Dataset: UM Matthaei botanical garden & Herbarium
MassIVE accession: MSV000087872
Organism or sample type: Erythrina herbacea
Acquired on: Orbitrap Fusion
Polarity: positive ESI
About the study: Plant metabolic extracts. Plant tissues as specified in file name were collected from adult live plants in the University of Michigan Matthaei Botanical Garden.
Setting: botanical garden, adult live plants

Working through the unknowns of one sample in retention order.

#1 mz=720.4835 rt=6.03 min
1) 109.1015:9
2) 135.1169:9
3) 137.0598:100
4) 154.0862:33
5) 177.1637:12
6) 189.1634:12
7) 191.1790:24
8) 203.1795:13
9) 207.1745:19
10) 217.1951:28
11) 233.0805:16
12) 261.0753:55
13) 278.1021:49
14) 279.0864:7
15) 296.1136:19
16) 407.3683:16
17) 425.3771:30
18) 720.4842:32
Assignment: Best ion formula, uncertain: C44H66NO7+. Estimated probability 0.76.
Annotated peaks: 109.1015 C8H13+; 135.1169 C10H15+; 137.0598 C8H9O2+; 154.0862 C8H12NO2+; 177.1637 C13H21+; 189.1634 C14H21+; 191.1790 C14H23+; 203.1795 C15H23+; 207.1745 C14H23O+; 217.1951 C16H25+; 233.0805 C13H13O4+; 261.0753 C14H13O5+; 278.1021 C14H16NO5+; 279.0864 C14H15O6+; 296.1136 C14H18NO6+; 407.3683 C30H47+; 425.3771 C30H49O+; 720.4842 C44H66NO7+ (precursor)

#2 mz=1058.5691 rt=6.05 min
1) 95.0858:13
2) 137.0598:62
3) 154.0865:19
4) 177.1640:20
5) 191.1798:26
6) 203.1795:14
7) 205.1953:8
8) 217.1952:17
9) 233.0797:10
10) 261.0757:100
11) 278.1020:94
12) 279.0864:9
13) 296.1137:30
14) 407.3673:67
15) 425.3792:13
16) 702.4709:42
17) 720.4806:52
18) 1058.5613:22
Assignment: By mass alone: 154.0865 C8H12NO2+, 137.0598 C8H9O2+, 95.0858 C7H11+. No confident formula. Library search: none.

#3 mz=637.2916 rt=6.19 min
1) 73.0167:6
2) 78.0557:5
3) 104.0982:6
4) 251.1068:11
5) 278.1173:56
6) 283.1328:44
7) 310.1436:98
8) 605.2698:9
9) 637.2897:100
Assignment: Ranked ion formulas (unconfirmed): C26H45N4O14+, score 0.18. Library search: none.

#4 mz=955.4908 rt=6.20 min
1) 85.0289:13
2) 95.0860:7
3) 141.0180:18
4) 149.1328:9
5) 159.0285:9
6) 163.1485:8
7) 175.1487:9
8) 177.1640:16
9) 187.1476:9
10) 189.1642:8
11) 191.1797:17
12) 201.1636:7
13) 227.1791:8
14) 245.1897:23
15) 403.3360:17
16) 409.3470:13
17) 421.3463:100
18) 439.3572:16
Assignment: Best ion formula, uncertain: C48H75O19+. This ion alone may not settle the call. Estimated probability 0.71.
Annotated peaks: 85.0289 C4H5O2+; 95.0860 C7H11+; 141.0180 C6H5O4+; 149.1328 C11H17+; 159.0285 C6H7O5+; 163.1485 C12H19+; 175.1487 C13H19+; 177.1640 C13H21+; 187.1476 C14H19+; 189.1642 C14H21+; 191.1797 C14H23+; 201.1636 C15H21+; 227.1791 C17H23+; 245.1897 C17H25O+; 403.3360 C30H43+; 409.3470 C29H45O+; 421.3463 C30H45O+; 439.3572 C30H47O2+

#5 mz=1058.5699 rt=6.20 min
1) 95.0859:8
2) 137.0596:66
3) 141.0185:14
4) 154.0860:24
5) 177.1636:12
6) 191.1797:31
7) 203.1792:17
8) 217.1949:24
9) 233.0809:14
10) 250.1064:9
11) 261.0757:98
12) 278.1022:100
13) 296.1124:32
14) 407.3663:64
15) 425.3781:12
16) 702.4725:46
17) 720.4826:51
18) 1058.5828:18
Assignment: By mass alone: 154.0860 C8H12NO2+, 141.0185 C6H5O4+, 95.0859 C7H11+. No confident formula. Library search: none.

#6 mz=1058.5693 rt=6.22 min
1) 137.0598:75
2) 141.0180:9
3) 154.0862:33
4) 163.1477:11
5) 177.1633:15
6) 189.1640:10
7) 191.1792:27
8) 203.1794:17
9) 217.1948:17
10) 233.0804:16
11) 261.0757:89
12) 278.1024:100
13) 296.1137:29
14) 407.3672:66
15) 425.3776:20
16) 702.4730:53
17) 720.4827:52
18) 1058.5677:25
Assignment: By mass alone: 154.0862 C8H12NO2+, 137.0598 C8H9O2+. No confident formula. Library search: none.

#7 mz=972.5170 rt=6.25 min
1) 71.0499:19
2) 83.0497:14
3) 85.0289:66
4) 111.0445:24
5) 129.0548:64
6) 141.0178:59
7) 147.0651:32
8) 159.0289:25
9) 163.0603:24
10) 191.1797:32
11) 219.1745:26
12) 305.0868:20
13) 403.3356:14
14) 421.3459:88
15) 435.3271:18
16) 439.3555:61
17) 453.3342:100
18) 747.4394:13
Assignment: Likely formula C48H74O19 ([M+NH4]+, ion C48H78NO19+). Estimated probability 0.92.
Annotated peaks: 71.0499 C4H7O+; 83.0497 C5H7O+; 85.0289 C4H5O2+; 111.0445 C6H7O2+; 129.0548 C6H9O3+; 141.0178 C6H5O4+; 147.0651 C6H11O4+; 159.0289 C6H7O5+; 163.0603 C6H11O5+; 191.1797 C14H23+; 219.1745 C15H23O+; 305.0868 C12H17O9+; 403.3356 C30H43+; 421.3459 C30H45O+; 435.3271 C30H43O2+; 747.4394 C34H67O17+

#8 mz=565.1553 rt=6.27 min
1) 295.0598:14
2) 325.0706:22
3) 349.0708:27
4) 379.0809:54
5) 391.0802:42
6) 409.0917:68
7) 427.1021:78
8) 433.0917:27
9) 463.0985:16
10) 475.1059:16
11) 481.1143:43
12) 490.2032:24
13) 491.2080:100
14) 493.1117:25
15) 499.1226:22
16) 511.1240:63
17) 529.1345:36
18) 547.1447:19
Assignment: Ion formula C26H29O14+; adduct and structure open.

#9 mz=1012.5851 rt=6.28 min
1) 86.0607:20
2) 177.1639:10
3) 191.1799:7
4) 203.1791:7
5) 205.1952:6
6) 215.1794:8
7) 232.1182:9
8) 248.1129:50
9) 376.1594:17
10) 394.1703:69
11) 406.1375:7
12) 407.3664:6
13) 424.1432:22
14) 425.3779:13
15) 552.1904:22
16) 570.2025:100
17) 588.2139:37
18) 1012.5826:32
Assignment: No confident formula. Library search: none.

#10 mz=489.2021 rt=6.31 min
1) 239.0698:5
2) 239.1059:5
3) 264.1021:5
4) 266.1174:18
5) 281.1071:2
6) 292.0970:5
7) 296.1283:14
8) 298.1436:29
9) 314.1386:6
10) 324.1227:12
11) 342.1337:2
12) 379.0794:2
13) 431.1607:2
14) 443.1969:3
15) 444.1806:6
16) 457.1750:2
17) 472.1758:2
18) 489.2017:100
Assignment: Neutral losses: CH3NO to 444.1806. Ranked ion formulas (unconfirmed): C28H29N2O6+, score 0.69; C20H33N4O8S+, score 0.25. The first would be C28H28N2O6 as [M+H]+. Under C28H29N2O6+: peaks explained: 472.1758 C28H26NO6+, 457.1750 C27H25N2O5+, 444.1806 C27H26NO5+, 443.1969 C27H27N2O4+, 431.1607 C25H23N2O5+, 342.1337 C19H20NO5+, 324.1227 C19H18NO4+, 314.1386 C18H20NO4+, 298.1436 C18H20NO3+, 296.1283 C18H18NO3+, 292.0970 C18H14NO3+, 281.1071 C20H13N2+, 266.1174 C17H16NO2+, 264.1021 C17H14NO2+, 239.1059 C16H15O2+, 239.0698 C15H11O3+. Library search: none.

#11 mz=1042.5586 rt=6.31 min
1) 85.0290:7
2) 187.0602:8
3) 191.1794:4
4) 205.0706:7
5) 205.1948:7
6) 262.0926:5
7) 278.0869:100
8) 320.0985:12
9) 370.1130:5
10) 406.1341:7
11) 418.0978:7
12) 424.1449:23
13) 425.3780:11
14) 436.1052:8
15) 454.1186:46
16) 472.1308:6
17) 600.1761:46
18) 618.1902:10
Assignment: Likely formula C52H83NO20 ([M+H]+, ion C52H84NO20+). A better scan would help confirm this. Estimated probability 0.73.
Annotated peaks: 85.0290 C4H5O2+; 187.0602 C8H11O5+; 191.1794 C14H23+; 205.0706 C8H13O6+; 205.1948 C15H25+; 262.0926 C10H16NO7+; 278.0869 C10H16NO8+; 320.0985 C12H18NO9+; 370.1130 C16H20NO9+; 406.1341 C16H24NO11+; 418.0978 C16H20NO12+; 424.1449 C16H26NO12+; 425.3780 C30H49O+; 454.1186 C16H24NO14+; 472.1308 C16H26NO15+; 600.1761 C22H34NO18+

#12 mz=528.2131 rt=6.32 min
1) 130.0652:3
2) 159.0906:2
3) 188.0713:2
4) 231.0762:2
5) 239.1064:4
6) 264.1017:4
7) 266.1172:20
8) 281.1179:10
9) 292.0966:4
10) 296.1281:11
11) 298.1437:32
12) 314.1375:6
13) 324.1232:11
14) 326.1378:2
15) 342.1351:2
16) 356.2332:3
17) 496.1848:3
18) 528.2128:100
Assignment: Best ion formula, uncertain: C30H30N3O6+. Estimated probability 0.77.
Annotated peaks: 130.0652 C9H8N+; 188.0713 C11H10NO2+; 231.0762 C12H11N2O3+; 239.1064 C16H15O2+; 264.1017 C17H14NO2+; 266.1172 C17H16NO2+; 281.1179 C18H17O3+; 292.0966 C18H14NO3+; 296.1281 C18H18NO3+; 298.1437 C18H20NO3+; 324.1232 C19H18NO4+; 528.2128 C30H30N3O6+ (precursor)

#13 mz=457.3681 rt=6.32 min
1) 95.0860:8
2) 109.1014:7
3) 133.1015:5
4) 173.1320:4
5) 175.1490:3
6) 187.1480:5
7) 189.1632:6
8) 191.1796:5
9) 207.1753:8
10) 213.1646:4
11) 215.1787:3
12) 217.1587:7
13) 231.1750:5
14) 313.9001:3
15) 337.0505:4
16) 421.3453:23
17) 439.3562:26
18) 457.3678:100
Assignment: Likely formula C30H48O3 ([M+H]+, ion C30H49O3+). Likely class: Prenol lipids. Estimated probability 0.84.
Annotated peaks: 95.0860 C7H11+; 109.1014 C8H13+; 133.1015 C10H13+; 173.1320 C13H17+; 175.1490 C13H19+; 187.1480 C14H19+; 189.1632 C14H21+; 191.1796 C14H23+; 207.1753 C14H23O+; 213.1646 C16H21+; 215.1787 C16H23+; 217.1587 C15H21O+; 231.1750 C16H23O+; 439.3562 C30H47O2+; 457.3678 C30H49O3+ (precursor)

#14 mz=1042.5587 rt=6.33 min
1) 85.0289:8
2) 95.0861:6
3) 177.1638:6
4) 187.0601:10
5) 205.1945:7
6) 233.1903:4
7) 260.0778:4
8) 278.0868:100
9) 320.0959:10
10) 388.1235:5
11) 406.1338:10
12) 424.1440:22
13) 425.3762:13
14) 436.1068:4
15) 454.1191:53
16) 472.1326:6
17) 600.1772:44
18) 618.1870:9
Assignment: Likely formula C52H83NO20 ([M+H]+, ion C52H84NO20+). A better scan would help confirm this. Estimated probability 0.73.
Annotated peaks: 85.0289 C4H5O2+; 95.0861 C7H11+; 177.1638 C13H21+; 187.0601 C8H11O5+; 205.1945 C15H25+; 233.1903 C16H25O+; 278.0868 C10H16NO8+; 388.1235 C16H22NO10+; 406.1338 C16H24NO11+; 454.1191 C16H24NO14+; 472.1326 C34H18NO2+; 600.1772 C22H34NO18+; 618.1870 C22H36NO19+

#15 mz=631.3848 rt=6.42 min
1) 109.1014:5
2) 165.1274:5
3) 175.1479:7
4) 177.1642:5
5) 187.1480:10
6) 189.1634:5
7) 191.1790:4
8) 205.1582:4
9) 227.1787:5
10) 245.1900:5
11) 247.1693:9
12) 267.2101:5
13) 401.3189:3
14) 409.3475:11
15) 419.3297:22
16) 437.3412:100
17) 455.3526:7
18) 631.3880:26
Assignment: Best ion formula, uncertain: C36H55O9+. Estimated probability 0.85.
Annotated peaks: 109.1014 C8H13+; 165.1274 C11H17O+; 175.1479 C13H19+; 177.1642 C13H21+; 187.1480 C14H19+; 189.1634 C14H21+; 205.1582 C14H21O+; 227.1787 C17H23+; 245.1900 C17H25O+; 247.1693 C16H23O2+; 267.2101 C20H27+; 409.3475 C29H45O+; 437.3412 C30H45O2+; 455.3526 C30H47O3+; 631.3880 C36H55O9+ (precursor)

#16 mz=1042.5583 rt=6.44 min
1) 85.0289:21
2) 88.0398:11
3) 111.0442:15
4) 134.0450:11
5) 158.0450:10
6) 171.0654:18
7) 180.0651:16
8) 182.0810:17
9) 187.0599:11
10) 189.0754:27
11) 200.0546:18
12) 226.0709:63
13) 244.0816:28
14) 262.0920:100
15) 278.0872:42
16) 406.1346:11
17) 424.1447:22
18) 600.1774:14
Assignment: Likely formula C52H83NO20 ([M+H]+, ion C52H84NO20+). Estimated probability 0.77.
Annotated peaks: 85.0289 C4H5O2+; 88.0398 C3H6NO2+; 111.0442 C6H7O2+; 134.0450 C4H8NO4+; 158.0450 C6H8NO4+; 171.0654 C8H11O4+; 180.0651 C9H10NO3+; 182.0810 C9H12NO3+; 187.0599 C8H11O5+; 189.0754 C8H13O5+; 200.0546 C8H10NO5+; 226.0709 C10H12NO5+; 244.0816 C10H14NO6+; 262.0920 C10H16NO7+; 278.0872 C10H16NO8+; 406.1346 C16H24NO11+; 424.1447 C16H26NO12+; 600.1774 C22H34NO18+

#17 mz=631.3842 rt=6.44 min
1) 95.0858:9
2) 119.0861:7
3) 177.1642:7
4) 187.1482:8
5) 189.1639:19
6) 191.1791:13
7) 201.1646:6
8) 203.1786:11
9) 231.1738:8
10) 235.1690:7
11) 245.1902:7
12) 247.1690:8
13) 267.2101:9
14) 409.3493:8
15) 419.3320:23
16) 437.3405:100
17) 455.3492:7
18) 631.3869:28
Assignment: Best ion formula, uncertain: C36H55O9+.

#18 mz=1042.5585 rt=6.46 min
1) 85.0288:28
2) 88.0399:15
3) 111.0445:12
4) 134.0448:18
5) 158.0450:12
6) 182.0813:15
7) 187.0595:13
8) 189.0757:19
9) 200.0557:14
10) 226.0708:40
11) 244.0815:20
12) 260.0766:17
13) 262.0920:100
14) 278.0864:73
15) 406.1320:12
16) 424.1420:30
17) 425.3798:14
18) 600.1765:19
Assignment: Likely formula C52H83NO20 ([M+H]+, ion C52H84NO20+). Estimated probability 0.76.
Annotated peaks: 85.0288 C4H5O2+; 88.0399 C3H6NO2+; 111.0445 C6H7O2+; 134.0448 C4H8NO4+; 158.0450 C6H8NO4+; 182.0813 C9H12NO3+; 187.0595 C8H11O5+; 189.0757 C8H13O5+; 200.0557 C8H10NO5+; 226.0708 C10H12NO5+; 244.0815 C10H14NO6+; 260.0766 C10H14NO7+; 262.0920 C10H16NO7+; 278.0864 C10H16NO8+; 600.1765 C22H34NO18+

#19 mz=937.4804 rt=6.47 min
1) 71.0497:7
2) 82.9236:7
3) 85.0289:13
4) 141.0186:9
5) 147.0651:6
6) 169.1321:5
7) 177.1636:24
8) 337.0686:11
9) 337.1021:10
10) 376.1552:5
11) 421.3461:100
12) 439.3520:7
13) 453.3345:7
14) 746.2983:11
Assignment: Best ion formula, uncertain: C48H73O18+. A better scan would help confirm this. Estimated probability 0.79.
Annotated peaks: 71.0497 C4H7O+; 85.0289 C4H5O2+; 141.0186 C6H5O4+; 147.0651 C6H11O4+; 177.1636 C13H21+; 421.3461 C30H45O+; 746.2983 C34H50O18+•

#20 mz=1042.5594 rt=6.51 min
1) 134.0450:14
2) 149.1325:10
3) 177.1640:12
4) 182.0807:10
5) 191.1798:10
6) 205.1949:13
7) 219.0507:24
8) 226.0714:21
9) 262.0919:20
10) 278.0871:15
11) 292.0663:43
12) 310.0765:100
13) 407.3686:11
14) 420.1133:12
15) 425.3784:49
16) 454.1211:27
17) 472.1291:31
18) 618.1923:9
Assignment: Likely formula C52H83NO20 ([M+H]+, ion C52H84NO20+). A better scan would help confirm this. Estimated probability 0.73.
Annotated peaks: 134.0450 C4H8NO4+; 149.1325 C11H17+; 177.1640 C13H21+; 182.0807 C9H12NO3+; 191.1798 C14H23+; 205.1949 C15H25+; 219.0507 C8H11O7+; 226.0714 C10H12NO5+; 262.0919 C10H16NO7+; 278.0871 C10H16NO8+; 292.0663 C10H14NO9+; 310.0765 C10H16NO10+; 407.3686 C30H47+; 420.1133 C16H22NO12+; 425.3784 C30H49O+; 454.1211 C31H18O4+•; 472.1291 C16H26NO15+

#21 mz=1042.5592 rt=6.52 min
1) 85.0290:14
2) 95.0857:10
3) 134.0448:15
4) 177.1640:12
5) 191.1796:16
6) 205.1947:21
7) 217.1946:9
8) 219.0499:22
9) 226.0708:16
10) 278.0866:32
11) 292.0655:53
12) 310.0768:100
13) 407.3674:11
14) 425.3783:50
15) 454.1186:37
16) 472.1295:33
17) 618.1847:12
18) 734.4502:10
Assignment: Likely formula C52H83NO20 ([M+H]+, ion C52H84NO20+). A better scan would help confirm this. Estimated probability 0.72.
Annotated peaks: 85.0290 C4H5O2+; 95.0857 C7H11+; 134.0448 C4H8NO4+; 177.1640 C13H21+; 191.1796 C14H23+; 205.1947 C15H25+; 217.1946 C16H25+; 219.0499 C8H11O7+; 226.0708 C10H12NO5+; 278.0866 C10H16NO8+; 310.0768 C10H16NO10+; 407.3674 C30H47+; 425.3783 C30H49O+; 454.1186 C16H24NO14+; 472.1295 C16H26NO15+; 734.4502 C40H64NO11+

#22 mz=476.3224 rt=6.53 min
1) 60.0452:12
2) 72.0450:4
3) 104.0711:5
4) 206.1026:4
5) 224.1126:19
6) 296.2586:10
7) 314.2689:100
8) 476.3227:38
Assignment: Neutral losses: C6H12O6 to 296.2586. Ranked ion formulas (unconfirmed): C24H46NO8+, score 0.75. The first would be C24H45NO8 as [M+H]+. Under C24H46NO8+: peaks explained: 314.2689 C18H36NO3+, 296.2586 C18H34NO2+, 224.1126 C8H18NO6+, 206.1026 C8H16NO5+, 104.0711 C4H10NO2+, 72.0450 C3H6NO+, 60.0452 C2H6NO+. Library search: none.

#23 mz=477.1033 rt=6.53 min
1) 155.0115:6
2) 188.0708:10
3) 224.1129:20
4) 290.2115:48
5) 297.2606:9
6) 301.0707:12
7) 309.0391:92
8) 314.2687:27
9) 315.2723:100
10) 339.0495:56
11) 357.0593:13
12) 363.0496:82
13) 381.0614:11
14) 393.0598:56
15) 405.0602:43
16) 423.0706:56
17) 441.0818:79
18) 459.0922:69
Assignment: Likely formula C22H20O12 ([M+H]+, ion C22H21O12+). Likely class: Anthracenes. Estimated probability 0.94.
Annotated peaks: 301.0707 C16H13O6+; 309.0391 C17H9O6+; 339.0495 C18H11O7+; 363.0496 C20H11O7+; 381.0614 C20H13O8+; 393.0598 C21H13O8+; 405.0602 C22H13O8+; 423.0706 C22H15O9+; 441.0818 C22H17O10+; 459.0922 C22H19O11+
Possible structures for C22H20O12 [M+H]+ (probability): Cc1c(C(=O)O)c(O)cc2c1C(=O)c1c(cc(O)c(C3OC(CO)C(O)C(O)C3O)c1O)C2=O, p=0.30; other, p=0.70

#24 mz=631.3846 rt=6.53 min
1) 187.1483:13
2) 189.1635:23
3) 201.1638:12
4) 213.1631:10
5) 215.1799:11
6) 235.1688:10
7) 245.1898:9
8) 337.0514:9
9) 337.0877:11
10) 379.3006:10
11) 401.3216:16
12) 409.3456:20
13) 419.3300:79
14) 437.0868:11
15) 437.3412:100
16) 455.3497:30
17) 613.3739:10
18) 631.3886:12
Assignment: Best ion formula, uncertain: C36H55O9+. Estimated probability 0.63.
Annotated peaks: 187.1483 C14H19+; 189.1635 C14H21+; 201.1638 C15H21+; 213.1631 C16H21+; 215.1799 C16H23+; 235.1688 C15H23O2+; 245.1898 C17H25O+; 379.3006 C27H39O+; 401.3216 C30H41+; 419.3300 C30H43O+; 437.3412 C30H45O2+; 613.3739 C36H53O8+; 631.3886 C36H55O9+ (precursor)

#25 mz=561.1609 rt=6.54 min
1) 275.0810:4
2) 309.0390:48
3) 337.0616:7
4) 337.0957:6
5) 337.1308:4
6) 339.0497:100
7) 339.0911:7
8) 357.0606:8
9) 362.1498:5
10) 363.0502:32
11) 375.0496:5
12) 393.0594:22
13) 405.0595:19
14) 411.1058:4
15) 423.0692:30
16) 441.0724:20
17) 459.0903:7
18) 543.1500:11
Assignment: Tentatively Apimaysin, CC1OC(c2c(O)cc3oc(-c4ccc(O)cc4)cc(=O)c3c2O)C(OC2OC(C)C(O)C(O)C2O)C(O)C1=O or a related isomer (C27H28O13, [M+H]+). A better scan would help confirm this. Estimated probability 0.65.
Annotated peaks: 309.0390 C17H9O6+; 339.0497 C18H11O7+; 357.0606 C18H13O8+; 543.1500 C27H27O12+
Possible structures for C27H28O13 [M+H]+ (probability): Apimaysin, CC1OC(c2c(O)cc3oc(-c4ccc(O)cc4)cc(=O)c3c2O)C(OC2OC(C)C(O)C(O)C2O)C(O)C1=O, p=0.31; CC1OC(c2c(O)cc(O)c3c(=O)cc(-c4ccc(O)cc4)oc23)C(OC2OC(C)C(O)C(O)C2O)C(=O)C1O, p=0.21; other, p=0.48
